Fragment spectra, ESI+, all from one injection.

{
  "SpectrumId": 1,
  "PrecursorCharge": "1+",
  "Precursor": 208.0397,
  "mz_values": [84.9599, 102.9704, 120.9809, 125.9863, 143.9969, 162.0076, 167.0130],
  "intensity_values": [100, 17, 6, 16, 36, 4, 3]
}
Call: Reads as calcium adduct ion (CaC7H10N3O2+). RT 3.3 min.

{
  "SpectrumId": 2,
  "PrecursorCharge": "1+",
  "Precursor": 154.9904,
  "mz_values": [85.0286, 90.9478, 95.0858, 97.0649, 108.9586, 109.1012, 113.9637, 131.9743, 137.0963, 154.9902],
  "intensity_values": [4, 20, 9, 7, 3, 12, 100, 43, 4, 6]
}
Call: Reads as iron adduct ion (FeC4H7N2O+). RT 3.4 min.

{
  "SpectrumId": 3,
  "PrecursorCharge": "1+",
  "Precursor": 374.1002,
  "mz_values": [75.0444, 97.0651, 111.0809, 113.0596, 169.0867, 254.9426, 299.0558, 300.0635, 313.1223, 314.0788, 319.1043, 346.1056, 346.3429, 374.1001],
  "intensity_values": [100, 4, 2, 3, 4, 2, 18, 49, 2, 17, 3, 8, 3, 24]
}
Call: Ion formula probably C20H17NNaO5+. This ion alone may not settle the call. RT 3.5 min.
Annotated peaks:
  m/z 374.1001 precursor
  m/z 346.1056 C19H17NNaO4+ (CO lost)
  m/z 314.0788 C18H13NNaO3+ (C2H4O2 lost)
  m/z 300.0635 C17H11NNaO3+ (C3H6O2 lost)
  m/z 299.0558 C17H10NNaO3+•
  m/z 75.0444 C3H7O2+

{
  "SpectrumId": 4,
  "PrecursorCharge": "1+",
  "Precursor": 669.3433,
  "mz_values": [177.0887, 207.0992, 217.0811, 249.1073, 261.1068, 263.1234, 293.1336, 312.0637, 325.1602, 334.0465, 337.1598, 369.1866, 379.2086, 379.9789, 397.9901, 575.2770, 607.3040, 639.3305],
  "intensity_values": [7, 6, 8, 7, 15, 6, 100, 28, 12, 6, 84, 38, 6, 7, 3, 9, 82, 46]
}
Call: Ion formula probably C24H46N12NaO9+. RT 3.8 min.
Annotated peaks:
  m/z 639.3305 C23H44N12NaO8+ (CH2O lost)
  m/z 607.3040 C22H40N12NaO7+ (C2H6O2 lost)
  m/z 249.1073 C8H14N6NaO2+
  m/z 217.0811 C7H10N6NaO+
Chance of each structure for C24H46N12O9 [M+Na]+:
  COCN(COC)c1nc(NCOCNc2nc(N(COC)COC)nc(N(COC)COC)n2)nc(N(COC)COC)n1 18%
  not listed 82%

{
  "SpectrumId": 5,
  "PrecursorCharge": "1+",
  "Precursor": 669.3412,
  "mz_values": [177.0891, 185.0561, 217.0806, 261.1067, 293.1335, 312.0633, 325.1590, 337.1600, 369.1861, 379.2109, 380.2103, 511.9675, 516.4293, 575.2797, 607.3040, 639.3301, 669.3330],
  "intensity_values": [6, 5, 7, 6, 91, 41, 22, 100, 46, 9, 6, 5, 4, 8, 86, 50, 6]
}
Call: Ion formula probably C24H46N12NaO9+. RT 3.8 min.
Annotated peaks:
  m/z 639.3301 C23H44N12NaO8+ (CH2O lost)
  m/z 607.3040 C22H40N12NaO7+ (C2H6O2 lost)
  m/z 185.0561 C7H9N2O4+
Chance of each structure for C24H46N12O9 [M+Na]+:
  COCN(COC)c1nc(NCOCNc2nc(N(COC)COC)nc(N(COC)COC)n2)nc(N(COC)COC)n1 18%
  not listed 82%

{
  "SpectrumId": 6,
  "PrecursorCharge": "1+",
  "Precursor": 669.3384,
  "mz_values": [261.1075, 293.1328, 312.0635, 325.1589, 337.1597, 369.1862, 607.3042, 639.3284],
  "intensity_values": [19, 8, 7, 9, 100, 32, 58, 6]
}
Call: Candidate ion formulas, none certain: C36H49N2O10+ (89% of fragment height). RT 3.8 min.

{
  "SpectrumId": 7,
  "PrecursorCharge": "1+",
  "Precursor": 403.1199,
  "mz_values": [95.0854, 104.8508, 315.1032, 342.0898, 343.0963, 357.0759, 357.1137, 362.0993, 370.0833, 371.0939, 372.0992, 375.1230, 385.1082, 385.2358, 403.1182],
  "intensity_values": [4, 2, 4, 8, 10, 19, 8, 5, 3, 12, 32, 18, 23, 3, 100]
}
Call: Likely formula C24H18O6 ([M+H]+, ion C24H19O6+). RT 3.8 min.
Annotated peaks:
  m/z 403.1182 precursor
  m/z 385.1082 C24H17O5+ (H2O lost)
  m/z 375.1230 C23H19O5+ (CO lost)
  m/z 372.0992 C23H16O5+•
  m/z 370.0833 C23H14O5+•
  m/z 357.1137 C23H17O4+ (CH2O2 lost)
  m/z 357.0759 C22H13O5+ (C2H6O lost)
  m/z 343.0963 C22H15O4+ (C2H4O2 lost)
  m/z 342.0898 C22H14O4+•
  m/z 315.1032 C21H15O3+ (C3H4O3 lost)
Chance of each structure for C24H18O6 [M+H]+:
  COc1c(C)cc2c(c1-c1c(OC)c(C)cc3c1C(=O)C=CC3=O)C(=O)C=CC2=O 7%
  COc1cc(C)cc2c1C(=O)C=C(c1c(C)cc3c(c1OC)C(=O)C=CC3=O)C2=O 3%
  not listed 90%

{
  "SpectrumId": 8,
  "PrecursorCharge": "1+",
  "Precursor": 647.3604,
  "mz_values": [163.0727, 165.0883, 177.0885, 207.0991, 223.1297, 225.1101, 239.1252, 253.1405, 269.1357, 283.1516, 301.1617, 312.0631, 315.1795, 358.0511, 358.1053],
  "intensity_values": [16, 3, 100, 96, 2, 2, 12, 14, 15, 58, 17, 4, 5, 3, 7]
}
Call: Ion formula probably C24H47N12O9+. RT 3.9 min.
Annotated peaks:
  m/z 283.1516 C11H19N6O3+
  m/z 239.1252 C9H15N6O2+
  m/z 207.0991 C8H11N6O+
  m/z 177.0885 C7H9N6+
  m/z 163.0727 C6H7N6+
Chance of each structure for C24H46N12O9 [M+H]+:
  COCN(COC)c1nc(NCOCNc2nc(N(COC)COC)nc(N(COC)COC)n2)nc(N(COC)COC)n1 33%
  not listed 67%

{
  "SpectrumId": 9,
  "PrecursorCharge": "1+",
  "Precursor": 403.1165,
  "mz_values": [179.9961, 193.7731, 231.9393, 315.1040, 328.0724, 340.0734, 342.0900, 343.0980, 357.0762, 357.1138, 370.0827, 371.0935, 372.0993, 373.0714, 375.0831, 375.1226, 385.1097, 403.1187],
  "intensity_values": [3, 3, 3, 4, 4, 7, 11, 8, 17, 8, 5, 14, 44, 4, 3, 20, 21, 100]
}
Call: Likely formula C24H18O6 ([M+H]+, ion C24H19O6+). RT 3.9 min.
Annotated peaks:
  m/z 403.1187 precursor
  m/z 375.1226 C23H19O5+ (CO lost)
  m/z 373.0714 C22H13O6+ (C2H6 lost)
  m/z 372.0993 C23H16O5+•
  m/z 370.0827 C23H14O5+•
  m/z 357.1138 C23H17O4+ (CH2O2 lost)
  m/z 357.0762 C22H13O5+ (C2H6O lost)
  m/z 343.0980 C22H15O4+ (C2H4O2 lost)
  m/z 342.0900 C22H14O4+•
  m/z 340.0734 C22H12O4+•
Chance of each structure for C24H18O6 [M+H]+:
  COc1c(C)cc2c(c1-c1c(OC)c(C)cc3c1C(=O)C=CC3=O)C(=O)C=CC2=O 7%
  COc1cc(C)cc2c1C(=O)C=C(c1c(C)cc3c(c1OC)C(=O)C=CC3=O)C2=O 3%
  not listed 90%

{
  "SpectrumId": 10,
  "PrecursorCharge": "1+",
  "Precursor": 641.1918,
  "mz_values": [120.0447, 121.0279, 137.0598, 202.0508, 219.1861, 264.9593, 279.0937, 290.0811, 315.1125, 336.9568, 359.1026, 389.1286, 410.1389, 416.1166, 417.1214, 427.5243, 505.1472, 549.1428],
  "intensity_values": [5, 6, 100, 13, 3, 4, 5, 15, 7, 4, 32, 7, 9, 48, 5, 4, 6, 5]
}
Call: Candidate ion formulas, none certain: C30H33N4O10S+ (88% of fragment height). RT 3.9 min.

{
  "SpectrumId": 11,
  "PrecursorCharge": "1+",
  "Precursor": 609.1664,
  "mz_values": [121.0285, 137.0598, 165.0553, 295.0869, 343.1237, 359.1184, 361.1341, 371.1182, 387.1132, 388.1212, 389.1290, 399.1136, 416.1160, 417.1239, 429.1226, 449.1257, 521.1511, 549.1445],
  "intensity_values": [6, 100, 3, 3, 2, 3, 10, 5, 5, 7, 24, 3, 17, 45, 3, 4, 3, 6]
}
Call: Candidate ion formulas, none certain: C37H25N2O7+ (98% of fragment height). RT 4.0 min.

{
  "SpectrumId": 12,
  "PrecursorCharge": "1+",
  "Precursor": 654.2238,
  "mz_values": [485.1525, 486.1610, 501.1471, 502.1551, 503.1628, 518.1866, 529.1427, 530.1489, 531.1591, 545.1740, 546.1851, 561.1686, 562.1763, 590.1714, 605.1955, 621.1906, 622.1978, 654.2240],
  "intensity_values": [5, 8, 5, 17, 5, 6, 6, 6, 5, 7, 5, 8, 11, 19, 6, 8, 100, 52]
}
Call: Mass differences fit CH4O to 622.1978. Candidate ion formulas, none certain: C26H40NO18+ (96% of fragment height). Under C26H40NO18+: fragment formulas: 622.1978 C25H36NO17+, 590.1714 C24H32NO16+, 562.1763 C23H32NO15+, 561.1686 C20H33O18+, 529.1427 C19H29O17+, 518.1866 C22H32NO13+, 503.1628 C18H31O16+, 502.1551 C21H28NO13+, 501.1471 C18H29O16+, 486.1610 C21H28NO12+. RT 4.0 min.

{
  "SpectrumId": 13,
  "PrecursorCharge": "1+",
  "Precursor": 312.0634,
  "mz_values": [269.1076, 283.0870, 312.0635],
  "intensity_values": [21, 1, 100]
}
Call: Composition C18H11NNaO3+; not identified further. This ion alone may not settle the call. RT 4.1 min.

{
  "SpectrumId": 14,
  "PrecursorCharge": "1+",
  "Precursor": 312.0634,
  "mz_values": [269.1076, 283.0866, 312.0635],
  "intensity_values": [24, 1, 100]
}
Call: Composition C18H11NNaO3+; not identified further. This ion alone may not settle the call. RT 4.2 min.

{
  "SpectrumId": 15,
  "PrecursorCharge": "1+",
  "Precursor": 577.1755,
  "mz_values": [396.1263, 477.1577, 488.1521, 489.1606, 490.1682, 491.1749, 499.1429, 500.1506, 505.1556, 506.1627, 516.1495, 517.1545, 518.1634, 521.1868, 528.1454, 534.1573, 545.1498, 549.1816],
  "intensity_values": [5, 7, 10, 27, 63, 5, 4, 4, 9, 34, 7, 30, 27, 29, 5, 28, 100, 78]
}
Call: Ion formula probably C37H25N2O5+. RT 4.2 min.
Annotated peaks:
  m/z 549.1816 C36H25N2O4+ (CO lost)
  m/z 545.1498 C36H21N2O4+ (CH4O lost)
  m/z 534.1573 C35H22N2O4+•
  m/z 521.1868 C35H25N2O3+ (C2O2 lost)
  m/z 518.1634 C35H22N2O3+•
  m/z 517.1545 C35H21N2O3+ (C2H4O2 lost)
  m/z 506.1627 C34H22N2O3+•
  m/z 505.1556 C34H21N2O3+ (C3H4O2 lost)
  m/z 500.1506 C32H22NO5+ (C5H3N lost)
  m/z 499.1429 C35H19N2O2+ (C2H6O3 lost)
  m/z 491.1749 C34H23N2O2+ (C3H2O3 lost)
  m/z 490.1682 C34H22N2O2+•
  m/z 489.1606 C34H21N2O2+ (C3H4O3 lost)

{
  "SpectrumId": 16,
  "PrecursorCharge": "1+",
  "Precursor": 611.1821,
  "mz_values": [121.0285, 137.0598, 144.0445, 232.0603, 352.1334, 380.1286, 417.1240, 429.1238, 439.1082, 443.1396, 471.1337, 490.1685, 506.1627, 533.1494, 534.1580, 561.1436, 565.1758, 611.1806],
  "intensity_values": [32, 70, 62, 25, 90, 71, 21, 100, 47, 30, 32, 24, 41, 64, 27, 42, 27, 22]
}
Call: Mass differences fit CH2O2 to 565.1758. Candidate ion formulas, none certain: C37H27N2O7+ (100% of fragment height). RT 4.2 min.

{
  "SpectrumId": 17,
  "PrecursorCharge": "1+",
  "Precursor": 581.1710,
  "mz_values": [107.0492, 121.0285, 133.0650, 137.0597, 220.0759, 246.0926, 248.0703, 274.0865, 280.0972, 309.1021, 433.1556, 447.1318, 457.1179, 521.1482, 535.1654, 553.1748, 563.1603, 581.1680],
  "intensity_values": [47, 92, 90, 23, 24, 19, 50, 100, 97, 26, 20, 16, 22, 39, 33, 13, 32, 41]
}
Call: Ion formula probably C36H25N2O6+. A better scan would help confirm this. RT 4.2 min.
Annotated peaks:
  m/z 581.1680 precursor
  m/z 563.1603 C36H23N2O5+ (H2O lost)
  m/z 553.1748 C35H25N2O5+ (CO lost)
  m/z 535.1654 C35H23N2O4+ (CH2O2 lost)
  m/z 521.1482 C34H21N2O4+ (C2H4O2 lost)
  m/z 457.1179 C29H17N2O4+
  m/z 433.1556 C28H21N2O3+
  m/z 309.1021 C21H13N2O+
  m/z 280.0972 C17H14NO3+
  m/z 274.0865 C18H12NO2+
  m/z 248.0703 C16H10NO2+
  m/z 246.0926 C17H12NO+
  m/z 220.0759 C15H10NO+
  m/z 137.0597 C8H9O2+
  m/z 133.0650 C9H9O+
  m/z 121.0285 C7H5O2+
  m/z 107.0492 C7H7O+

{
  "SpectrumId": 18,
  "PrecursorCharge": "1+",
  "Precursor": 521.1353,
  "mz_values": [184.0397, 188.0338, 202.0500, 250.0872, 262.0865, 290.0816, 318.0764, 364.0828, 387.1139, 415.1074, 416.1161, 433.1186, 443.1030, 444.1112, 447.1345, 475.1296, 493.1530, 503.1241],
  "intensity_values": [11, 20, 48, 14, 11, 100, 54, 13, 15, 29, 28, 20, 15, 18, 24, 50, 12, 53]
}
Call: Mass differences fit H2O to 503.1241, CH2O2 to 475.1296, C2H2O3 to 447.1345. Candidate ion formulas, none certain: C30H21N2O7+ (96% of fragment height). If right, neutral C30H20N2O7, [M+H]+. Under C30H21N2O7+: fragment formulas: 503.1241 C30H19N2O6+, 475.1296 C29H19N2O5+, 447.1345 C28H19N2O4+, 443.1030 C28H15N2O4+, 433.1186 C27H17N2O4+, 415.1074 C27H15N2O3+, 387.1139 C26H15N2O2+, 364.0828 C20H14NO6+, 318.0764 C19H12NO4+, 290.0816 C18H12NO3+, 262.0865 C17H12NO2+, 250.0872 C16H12NO2+, 202.0500 C11H8NO3+, 188.0338 C10H6NO3+, 184.0397 C11H6NO2+. RT 4.2 min.

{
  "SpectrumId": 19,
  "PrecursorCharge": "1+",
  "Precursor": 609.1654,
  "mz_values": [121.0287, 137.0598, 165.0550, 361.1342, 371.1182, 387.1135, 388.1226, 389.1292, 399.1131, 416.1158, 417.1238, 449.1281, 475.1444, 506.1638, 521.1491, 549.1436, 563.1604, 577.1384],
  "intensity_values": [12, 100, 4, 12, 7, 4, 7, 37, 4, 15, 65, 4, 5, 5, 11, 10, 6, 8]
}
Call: Mass differences fit C2H4O2 to 549.1436. Candidate ion formulas, none certain: C24H33O18+ (97% of fragment height); C37H25N2O7+ (100% of fragment height). If right, neutral C24H32O18, [M+H]+. Under C24H33O18+: main product ions: 577.1384 C23H29O17+, 563.1604 C23H31O16+, 549.1436 C22H29O16+, 521.1491 C21H29O15+, 475.1444 C20H27O13+, 449.1281 C18H25O13+, 417.1238 C14H25O14+, 399.1131 C14H23O13+, 389.1292 C13H25O13+, 387.1135 C13H23O13+, 371.1182 C13H23O12+, 361.1342 C12H25O12+, 137.0598 C8H9O2+, 121.0287 C7H5O2+. RT 4.2 min.

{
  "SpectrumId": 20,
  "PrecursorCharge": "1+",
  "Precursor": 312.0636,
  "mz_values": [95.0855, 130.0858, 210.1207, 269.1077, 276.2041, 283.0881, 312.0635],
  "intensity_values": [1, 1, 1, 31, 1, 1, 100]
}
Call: Composition C18H11NNaO3+; not identified further. This ion alone may not settle the call. RT 4.3 min.

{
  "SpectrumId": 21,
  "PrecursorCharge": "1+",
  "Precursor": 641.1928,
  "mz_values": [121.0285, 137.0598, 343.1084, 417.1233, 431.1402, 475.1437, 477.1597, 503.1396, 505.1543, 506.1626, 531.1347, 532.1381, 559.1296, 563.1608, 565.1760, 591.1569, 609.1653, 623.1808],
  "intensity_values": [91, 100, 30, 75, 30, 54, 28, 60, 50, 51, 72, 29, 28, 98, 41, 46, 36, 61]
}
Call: Mass differences fit H2O to 623.1808, CH4O to 609.1653. Candidate ion formulas, none certain: C25H37O19+ (92% of fragment height); C38H29N2O8+ (100% of fragment height). If right, neutral C25H36O19, [M+H]+. Under C25H37O19+: fragments: 623.1808 C25H35O18+, 609.1653 C24H33O18+, 591.1569 C24H31O17+, 565.1760 C23H33O16+, 563.1608 C23H31O16+, 559.1296 C23H27O16+, 531.1347 C22H27O15+, 505.1543 C21H29O14+, 503.1396 C21H27O14+, 477.1597 C20H29O13+, 475.1437 C20H27O13+, 431.1402 C15H27O14+, 417.1233 C14H25O14+, 137.0598 C8H9O2+, 121.0285 C7H5O2+. RT 4.3 min.

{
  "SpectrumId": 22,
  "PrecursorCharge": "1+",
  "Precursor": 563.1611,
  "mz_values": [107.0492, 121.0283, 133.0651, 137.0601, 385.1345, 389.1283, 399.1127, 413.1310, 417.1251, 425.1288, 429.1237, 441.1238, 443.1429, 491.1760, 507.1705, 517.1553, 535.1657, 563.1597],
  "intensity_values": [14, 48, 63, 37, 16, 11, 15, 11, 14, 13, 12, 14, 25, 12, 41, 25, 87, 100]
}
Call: Ion formula probably C36H23N2O5+. RT 4.3 min.
Annotated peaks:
  m/z 563.1597 precursor
  m/z 535.1657 C35H23N2O4+ (CO lost)
  m/z 517.1553 C35H21N2O3+ (CH2O2 lost)
  m/z 507.1705 C34H23N2O3+ (C2O2 lost)
  m/z 491.1760 C34H23N2O2+ (C2O3 lost)
  m/z 443.1429 C34H19O+
  m/z 441.1238 C29H17N2O3+
  m/z 429.1237 C28H17N2O3+
  m/z 425.1288 C29H17N2O2+
  m/z 417.1251 C27H17N2O3+
  m/z 399.1127 C27H15N2O2+
  m/z 389.1283 C26H17N2O2+
  m/z 385.1345 C27H17N2O+
  m/z 137.0601 C8H9O2+
  m/z 133.0651 C9H9O+
  m/z 121.0283 C7H5O2+
  m/z 107.0492 C7H7O+

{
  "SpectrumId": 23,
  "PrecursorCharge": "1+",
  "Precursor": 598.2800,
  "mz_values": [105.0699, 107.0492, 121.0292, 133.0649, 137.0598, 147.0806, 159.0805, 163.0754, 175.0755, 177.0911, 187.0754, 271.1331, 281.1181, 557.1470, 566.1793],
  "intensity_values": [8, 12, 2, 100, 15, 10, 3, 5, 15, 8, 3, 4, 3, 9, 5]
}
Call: Fragments with one fitting formula: 107.0492 C7H7O+, 105.0699 C8H9+. Candidate ion formulas, none certain: C36H40NO7+ (87% of fragment height). RT 4.3 min.

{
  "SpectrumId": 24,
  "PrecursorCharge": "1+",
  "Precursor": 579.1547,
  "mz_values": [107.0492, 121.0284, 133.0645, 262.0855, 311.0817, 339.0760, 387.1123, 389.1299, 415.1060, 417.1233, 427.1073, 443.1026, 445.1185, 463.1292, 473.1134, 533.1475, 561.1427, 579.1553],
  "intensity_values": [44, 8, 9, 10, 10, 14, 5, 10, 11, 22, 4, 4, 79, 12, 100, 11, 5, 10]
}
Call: Ion formula probably C36H23N2O6+. A better scan would help confirm this. RT 4.4 min.
Annotated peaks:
  m/z 579.1553 precursor
  m/z 473.1134 C29H17N2O5+
  m/z 463.1292 C28H19N2O5+
  m/z 445.1185 C28H17N2O4+
  m/z 443.1026 C28H15N2O4+
  m/z 427.1073 C28H15N2O3+
  m/z 417.1233 C27H17N2O3+
  m/z 415.1060 C24H17NO6+•
  m/z 389.1299 C26H17N2O2+
  m/z 387.1123 C26H15N2O2+
  m/z 339.0760 C21H11N2O3+
  m/z 311.0817 C20H11N2O2+
  m/z 262.0855 C17H12NO2+
  m/z 133.0645 C9H9O+
  m/z 121.0284 C7H5O2+
  m/z 107.0492 C7H7O+

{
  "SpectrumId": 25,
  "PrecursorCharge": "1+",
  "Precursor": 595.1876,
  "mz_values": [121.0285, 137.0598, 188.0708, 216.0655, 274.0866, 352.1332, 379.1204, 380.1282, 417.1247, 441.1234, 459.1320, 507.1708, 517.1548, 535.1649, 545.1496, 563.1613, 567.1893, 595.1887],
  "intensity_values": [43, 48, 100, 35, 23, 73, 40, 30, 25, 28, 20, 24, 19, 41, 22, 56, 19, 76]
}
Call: Likely formula C37H26N2O6 ([M+H]+, ion C37H27N2O6+). RT 4.4 min.
Annotated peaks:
  m/z 595.1887 precursor
  m/z 563.1613 C36H23N2O5+ (CH4O lost)
  m/z 545.1496 C36H21N2O4+ (CH6O2 lost)
  m/z 535.1649 C35H23N2O4+ (C2H4O2 lost)
  m/z 517.1548 C35H21N2O3+ (C2H6O3 lost)
  m/z 507.1708 C34H23N2O3+ (C3H4O3 lost)
  m/z 441.1234 C29H17N2O3+
  m/z 417.1247 C27H17N2O3+
  m/z 380.1282 C25H18NO3+
  m/z 379.1204 C25H17NO3+•
  m/z 352.1332 C24H18NO2+
  m/z 274.0866 C18H12NO2+
  m/z 216.0655 C12H10NO3+
  m/z 188.0708 C11H10NO2+
  m/z 137.0598 C8H9O2+
  m/z 121.0285 C7H5O2+

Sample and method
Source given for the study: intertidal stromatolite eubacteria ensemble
Mass spectrometer: Q Exactive
Preparation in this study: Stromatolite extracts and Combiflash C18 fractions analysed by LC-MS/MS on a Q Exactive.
Setting: intertidal pool
Project: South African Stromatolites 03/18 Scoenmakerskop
